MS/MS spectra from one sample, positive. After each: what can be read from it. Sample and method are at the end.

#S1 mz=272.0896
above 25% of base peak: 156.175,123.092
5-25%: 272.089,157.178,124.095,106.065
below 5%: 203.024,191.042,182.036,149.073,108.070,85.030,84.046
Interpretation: By mass alone: 123.092 C7H11N2+, 106.065 C7H8N+. No formula scored well. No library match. Elutes at 52 s.

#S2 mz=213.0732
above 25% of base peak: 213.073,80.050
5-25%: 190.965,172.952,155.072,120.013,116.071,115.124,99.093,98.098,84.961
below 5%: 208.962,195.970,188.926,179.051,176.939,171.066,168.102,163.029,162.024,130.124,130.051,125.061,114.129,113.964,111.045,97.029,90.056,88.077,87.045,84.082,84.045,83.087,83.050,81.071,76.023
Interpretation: Tentative composition C8H14NaO5+. This scan alone may not settle the call. Elutes at 66 s.

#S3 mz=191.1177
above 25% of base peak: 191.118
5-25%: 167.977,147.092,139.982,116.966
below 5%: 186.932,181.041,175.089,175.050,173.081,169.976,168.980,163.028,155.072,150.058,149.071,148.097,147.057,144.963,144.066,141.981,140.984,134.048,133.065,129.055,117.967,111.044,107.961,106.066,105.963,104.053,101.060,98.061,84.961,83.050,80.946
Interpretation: Tentative composition C11H15N2O+. This scan alone may not settle the call. Elutes at 66 s.

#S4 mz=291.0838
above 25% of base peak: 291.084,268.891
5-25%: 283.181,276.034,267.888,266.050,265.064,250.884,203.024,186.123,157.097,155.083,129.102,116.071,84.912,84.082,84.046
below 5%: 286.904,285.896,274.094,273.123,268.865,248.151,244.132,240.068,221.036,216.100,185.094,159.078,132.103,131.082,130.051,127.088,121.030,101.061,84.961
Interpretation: By mass alone: 127.088 C6H11N2O+, 116.071 C5H10NO2+, 101.061 C5H9O2+. No formula scored well. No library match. Elutes at 51 s.

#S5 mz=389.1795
above 25% of base peak: 389.180 [C17H26N4NaO5+ (precursor)],173.081,155.070,149.023 [C8H5O3+]
5-25%: 217.107,167.034,156.073,129.056,111.044 [C6H7O2+],83.050 [C5H7O+]
below 5%: 345.159,261.137,180.061 [C4H10N3O5+],174.086,127.077 [C7H11O2+]
Interpretation: [M+Na]+ of C17H26N4O5; a weak lead is NCC(=O)N1CCCC1C(=O)N1CCCC1C(=O)N1CCCC1C(=O)O or something close to it. This ion alone may not settle the call. (p = 0.68). Elutes at 44 s.

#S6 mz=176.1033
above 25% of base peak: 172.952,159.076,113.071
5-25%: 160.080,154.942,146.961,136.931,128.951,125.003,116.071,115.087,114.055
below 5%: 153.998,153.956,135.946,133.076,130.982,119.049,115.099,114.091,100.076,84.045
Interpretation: Composition C6H14N3O3+; not identified further. Some main peaks are unassigned, so the spectrum may be mixed. Elutes at 52 s.

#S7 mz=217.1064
above 25% of base peak: 217.106 [C10H17O5+ (precursor)],194.944,173.081 [C8H13O4+ (loss of C2H4O)],172.952,155.070,111.044 [C6H7O2+]
5-25%: 199.096 [C10H15O4+ (loss of H2O)],190.963,174.087,156.076,154.942,129.055 [C6H9O3+ (loss of C4H8O2)],101.060 [C5H9O2+],89.060 [C4H9O2+],83.050 [C5H7O+]
below 5%: 212.957,201.068,195.971,195.945,193.949,136.932,127.077,114.092,112.049,87.045,85.066,84.082,83.087
Interpretation: [M+H]+ of C10H16O5; best candidate, uncertain: Lactone G (AA-DEG), O=C1CCCCC(=O)OCCOCCO1. This scan alone may not settle the call. (p = 0.58). Elutes at 66 s.
Chance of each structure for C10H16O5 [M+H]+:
- Lactone G (AA-DEG), O=C1CCCCC(=O)OCCOCCO1 (0.58)
- not listed (0.42)

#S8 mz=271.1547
above 25% of base peak: 123.092 [C7H11N2+]
5-25%: 271.155 [C15H19N4O+ (precursor)],156.175,149.071 [C8H9N2O+],124.095
below 5%: 157.178,108.068,106.066 [C7H8N+]
Interpretation: Tentative composition C15H19N4O+. (p = 0.70). Elutes at 54 s.
Chance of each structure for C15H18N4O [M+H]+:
- 1,3-bis(5-amino-2-methylphenyl)urea, Cc1ccc(N)cc1NC(=O)Nc1cc(N)ccc1C (0.45)
- 1,3-bis(3-amino-4-methylphenyl)urea, Cc1ccc(NC(=O)Nc2ccc(C)c(N)c2)cc1N (0.05)
- 1,3-bis(3-amino-2-methylphenyl)urea, Cc1c(N)cccc1NC(=O)Nc1cccc(N)c1C (0.03)
- not listed (0.47)

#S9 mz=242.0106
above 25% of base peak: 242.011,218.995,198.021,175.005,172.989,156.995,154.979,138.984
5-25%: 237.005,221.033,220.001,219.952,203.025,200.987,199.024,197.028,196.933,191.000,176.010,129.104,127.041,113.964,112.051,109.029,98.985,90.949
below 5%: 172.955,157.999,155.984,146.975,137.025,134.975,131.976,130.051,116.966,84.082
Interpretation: Reads as iron adduct ion (FeC8H12NO4+). (p = 0.91). Elutes at 49 s.

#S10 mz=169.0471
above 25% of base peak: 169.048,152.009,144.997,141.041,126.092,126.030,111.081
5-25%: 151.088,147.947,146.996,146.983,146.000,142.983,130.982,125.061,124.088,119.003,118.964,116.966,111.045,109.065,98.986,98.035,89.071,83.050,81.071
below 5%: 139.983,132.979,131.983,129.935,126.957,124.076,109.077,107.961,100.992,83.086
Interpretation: Tentative composition C6H10NaO4+. This scan alone may not settle the call. Elutes at 46 s.

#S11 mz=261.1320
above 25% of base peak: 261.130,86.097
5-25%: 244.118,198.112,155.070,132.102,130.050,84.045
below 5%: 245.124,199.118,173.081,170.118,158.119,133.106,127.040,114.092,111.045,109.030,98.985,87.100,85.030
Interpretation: By mass alone: 86.097 C5H12N+, 84.045 C4H6NO+. No formula scored well. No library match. Elutes at 53 s.

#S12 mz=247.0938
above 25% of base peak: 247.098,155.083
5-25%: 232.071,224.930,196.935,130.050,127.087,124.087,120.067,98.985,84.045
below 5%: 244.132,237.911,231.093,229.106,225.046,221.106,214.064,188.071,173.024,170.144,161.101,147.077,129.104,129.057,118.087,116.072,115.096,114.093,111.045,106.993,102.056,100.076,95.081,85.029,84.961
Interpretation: By mass alone: 147.077 C5H11N2O3+, 130.050 C5H8NO3+, 124.087 C6H10N3+, 118.087 C5H12NO2+, 111.045 C6H7O2+, 100.076 C5H10NO+, 85.029 C4H5O2+, 84.045 C4H6NO+. No formula scored well. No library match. Elutes at 66 s.

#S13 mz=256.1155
above 25% of base peak: 256.115 [C10H19NNaO5+ (precursor)],136.076 [C8H10NO+],110.072
5-25%: 182.081 [C9H12NO3+ (loss of CH7NaO2)],165.054 [C9H9O3+ (loss of CH10NNaO2)],138.066,124.069,119.050 [C8H7O+]
below 5%: 247.133,239.152,239.105,234.954,234.112,223.085,213.098,202.109 [C9H16NO4+ (loss of CH3NaO)],195.088,193.097,183.086,151.088,140.068,137.079,133.088,124.041,123.057,123.045 [C7H7O2+],111.076,91.055 [C7H7+],89.060 [C4H9O2+],83.062
Interpretation: Likely formula C10H19NO5 ([M+Na]+, ion C10H19NNaO5+). This scan alone may not settle the call. (p = 0.85). Elutes at 65 s.

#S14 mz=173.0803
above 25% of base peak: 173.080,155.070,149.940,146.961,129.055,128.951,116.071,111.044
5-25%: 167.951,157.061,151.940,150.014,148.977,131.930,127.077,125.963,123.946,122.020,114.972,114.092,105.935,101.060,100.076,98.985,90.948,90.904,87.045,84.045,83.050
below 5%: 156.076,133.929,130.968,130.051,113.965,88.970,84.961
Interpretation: Tentative composition C8H13O4+. May be an in-source fragment. Elutes at 55 s.

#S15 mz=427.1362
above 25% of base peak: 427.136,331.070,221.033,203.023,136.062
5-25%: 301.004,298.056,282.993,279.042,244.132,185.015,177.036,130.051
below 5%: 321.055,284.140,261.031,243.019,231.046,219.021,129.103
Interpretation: Tentative composition C18H28KO9+. This ion alone may not settle the call. Some main peaks are unassigned, so the spectrum may be mixed. Elutes at 50 s.

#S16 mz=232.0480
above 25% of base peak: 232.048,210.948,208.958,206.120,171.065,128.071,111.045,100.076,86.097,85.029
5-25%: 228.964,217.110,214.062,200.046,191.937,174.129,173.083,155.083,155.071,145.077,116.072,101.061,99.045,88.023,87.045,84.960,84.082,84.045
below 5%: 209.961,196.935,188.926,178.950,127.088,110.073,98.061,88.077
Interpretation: By mass alone: 111.045 C6H7O2+, 100.076 C5H10NO+, 99.045 C5H7O2+, 85.029 C4H5O2+, 84.082 C5H10N+, 84.045 C4H6NO+. Ranked ion formulas (unconfirmed): C8H11ClN3O3+ 0.16. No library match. Elutes at 61 s.

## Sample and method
Species: Homo sapiens
Mass spectrometer: Q Exactive
Preparation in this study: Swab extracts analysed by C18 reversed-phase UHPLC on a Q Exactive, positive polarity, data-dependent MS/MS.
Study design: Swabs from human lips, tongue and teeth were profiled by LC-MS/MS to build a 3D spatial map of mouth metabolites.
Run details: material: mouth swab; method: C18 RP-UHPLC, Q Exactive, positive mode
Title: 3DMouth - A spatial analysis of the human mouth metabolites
Keywords: Human, Swab, Mouth, Teeth
